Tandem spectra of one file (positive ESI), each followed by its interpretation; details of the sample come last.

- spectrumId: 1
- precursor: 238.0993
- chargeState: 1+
{238.0993, 100} "C13H17ClNO+ (precursor)"
{167.0499, 14} "C9H10ClN+•"
{139.0313, 11} "C8H8Cl+"
{131.0732, 8} "C9H9N+•"
{166.0420, 8} "C9H9ClN+"
{72.0811, 6} "C4H10N+"
{71.0732, 4}
{220.0885, 3} "C13H15ClN+"
{167.0261, 2} "C9H8ClO+"
{169.0467, 2}
{141.0283, 2}
{55.0548, 2} "C4H7+"
{184.0527, 2} "C9H11ClNO+"
{70.0654, 2} "C4H8N+"
{182.0369, 2} "C9H9ClNO+"
{140.0346, 1}
{132.0811, 1} "C9H10N+"
{168.0390, 1}
{168.0530, 1}
{73.0650, 1} "C4H9O+"
{132.0767, 1}
{193.0782, 1} "C12H14Cl+"
Assignment: Tentatively Radafaxine, CC1NC(C)(C)COC1(O)c1cccc(Cl)c1 (C13H18ClNO2, [M+H-H2O]+). Likely class: Oxazinanes. (p = 0.67). Eluted at 2.7 min.
Possible structures for C13H18ClNO2 [M+H-H2O]+ (probability): Radafaxine, CC1NC(C)(C)COC1(O)c1cccc(Cl)c1 (67%); hydroxybupropion, CC(NC(C)(C)CO)C(=O)c1cccc(Cl)c1 (23%); something else (10%)

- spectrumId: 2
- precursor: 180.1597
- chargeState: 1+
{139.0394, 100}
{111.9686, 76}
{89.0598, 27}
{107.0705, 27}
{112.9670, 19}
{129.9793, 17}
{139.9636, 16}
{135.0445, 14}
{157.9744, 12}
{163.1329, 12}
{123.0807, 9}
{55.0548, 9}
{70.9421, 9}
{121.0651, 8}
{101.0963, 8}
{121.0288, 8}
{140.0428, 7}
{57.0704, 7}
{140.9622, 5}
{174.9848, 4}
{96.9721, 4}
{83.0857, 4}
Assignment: Tentative composition C8H22NO3+. Much of the strong signal is not assigned to this ion. Eluted at 2.7 min.

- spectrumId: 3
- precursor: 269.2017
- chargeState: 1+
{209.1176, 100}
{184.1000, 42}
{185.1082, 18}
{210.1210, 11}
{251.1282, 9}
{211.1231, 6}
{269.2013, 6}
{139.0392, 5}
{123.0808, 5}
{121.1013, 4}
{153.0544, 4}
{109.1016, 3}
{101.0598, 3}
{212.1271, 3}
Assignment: Ion formula C18H25N2+; adduct and structure open. Much of the strong signal is not assigned to this ion. Eluted at 3.9 min.

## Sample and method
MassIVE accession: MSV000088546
